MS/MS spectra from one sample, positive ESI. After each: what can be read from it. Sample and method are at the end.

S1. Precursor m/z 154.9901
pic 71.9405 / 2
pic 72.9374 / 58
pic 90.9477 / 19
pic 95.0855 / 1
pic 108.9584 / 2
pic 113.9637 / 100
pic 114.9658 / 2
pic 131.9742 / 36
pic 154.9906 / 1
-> Likely inorganic or metal-containing ion. (p = 0.80). It comes off at 325 s.

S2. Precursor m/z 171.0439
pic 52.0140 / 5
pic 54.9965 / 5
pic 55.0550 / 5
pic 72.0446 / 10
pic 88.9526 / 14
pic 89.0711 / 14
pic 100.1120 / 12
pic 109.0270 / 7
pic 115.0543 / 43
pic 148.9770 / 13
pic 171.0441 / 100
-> Best ion formula, uncertain: C11H7O2+. It comes off at 328 s.

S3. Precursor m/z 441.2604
pic 50.9328 / 5
pic 57.0339 / 9 C3H5O+
pic 63.9882 / 5
pic 69.0703 / 12 C5H9+
pic 81.0700 / 5 C6H9+
pic 83.0858 / 14 C6H11+
pic 91.8660 / 9
pic 97.1011 / 9 C7H13+
pic 98.9843 / 65 H4O4P+
pic 123.0419 / 7
pic 155.0104 / 100 C3H8O5P+
pic 173.0213 / 13 C3H10O6P+
pic 229.0473 / 9 C6H14O7P+
pic 292.3176 / 7
pic 299.2581 / 9 C18H35O3+
pic 300.2629 / 10
pic 370.1478 / 7
-> Tentatively the lipid LPG O-14:1 (C20H41O8P, [M+H]+). (p = 0.62). It comes off at 354 s.

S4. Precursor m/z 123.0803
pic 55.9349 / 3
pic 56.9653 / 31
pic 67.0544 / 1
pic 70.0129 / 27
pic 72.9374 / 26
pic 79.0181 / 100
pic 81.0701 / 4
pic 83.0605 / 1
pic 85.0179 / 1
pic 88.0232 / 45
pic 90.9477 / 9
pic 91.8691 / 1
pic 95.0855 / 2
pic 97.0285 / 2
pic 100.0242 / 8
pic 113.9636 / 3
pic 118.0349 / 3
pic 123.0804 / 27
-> Likely formula C8H10O ([M+H]+, ion C8H11O+). Much of the strong signal is not assigned to this ion. It comes off at 357 s.

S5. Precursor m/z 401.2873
pic 88.0112 / 3
pic 115.0366 / 39 C3H8NaO3+
pic 173.1362 / 3
pic 359.8239 / 3
pic 373.8420 / 3
pic 384.3328 / 4
pic 401.2881 / 100 precursor
-> Likely formula C20H42O6 ([M+Na]+, ion C20H42NaO6+). This scan alone may not settle the call. (p = 0.80). It comes off at 361 s.

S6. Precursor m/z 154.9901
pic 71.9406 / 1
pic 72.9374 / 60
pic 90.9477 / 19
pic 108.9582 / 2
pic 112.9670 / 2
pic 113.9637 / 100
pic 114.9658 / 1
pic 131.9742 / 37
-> Likely inorganic or metal-containing ion. (p = 0.80). It comes off at 363 s.

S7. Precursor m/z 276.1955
pic 69.0702 / 7 C5H9+
pic 79.0543 / 6 C6H7+
pic 81.0700 / 4 C6H9+
pic 91.8658 / 6
pic 93.0696 / 8 C7H9+
pic 124.0391 / 31 C6H6NO2+
pic 138.0547 / 12 C7H8NO2+
pic 148.0491 / 4
pic 192.1019 / 8 C11H14NO2+ (loss of C6H12)
pic 212.9452 / 4
pic 214.9545 / 4
pic 230.9579 / 5
pic 276.1960 / 100 precursor
-> Likely formula C17H25NO2 ([M+H]+, ion C17H26NO2+). (p = 0.89). It comes off at 363 s.
Candidates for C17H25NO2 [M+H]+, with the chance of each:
  Menthyl anthranilate, CC1CCC(C(C)C)C(OC(=O)c2ccccc2N)C1 0.32
  CCC1Oc2cc[nH]c(=O)c2C2C(C)CC(C)CC12C 0.11
  CCC1C2c3c(cc[nH]c3=O)OC1(C)CC(C)CC2C 0.09
  undec-10-enyl pyridine-3-carboxylate, C=CCCCCCCCCCOC(=O)c1cccnc1 0.07
  undec-10-enyl pyridine-4-carboxylate, C=CCCCCCCCCCOC(=O)c1ccncc1 0.06
  other 0.35

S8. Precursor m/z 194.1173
pic 58.0656 / 18 C3H8N+
pic 59.0733 / 1
pic 84.9597 / 2
pic 95.0853 / 1
pic 107.0491 / 3 C7H7O+ (loss of C4H9NO)
pic 110.8648 / 1
pic 111.9685 / 1
pic 135.0439 / 59 C8H7O2+ (loss of C3H9N)
pic 136.0473 / 4
pic 189.0429 / 1
pic 194.1173 / 100 precursor
-> Tentatively (4-carboxyphenyl)methyl-trimethylazanium, C[N+](C)(C)Cc1ccc(C(=O)O)cc1 (C11H16NO2, [M]+). (p = 0.58). It comes off at 370 s.
Candidates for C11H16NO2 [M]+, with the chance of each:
  (4-carboxyphenyl)methyl-trimethylazanium, C[N+](C)(C)Cc1ccc(C(=O)O)cc1 0.58
  (3-carboxyphenyl)methyl-trimethylazanium, C[N+](C)(C)Cc1cccc(C(=O)O)c1 0.06
  other 0.36

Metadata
Source given for the study: Rhinoceros
MS platform: Q Exactive
Method: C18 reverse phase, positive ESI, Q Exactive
Title: SD Zoo - Rhino fecal samples 2019
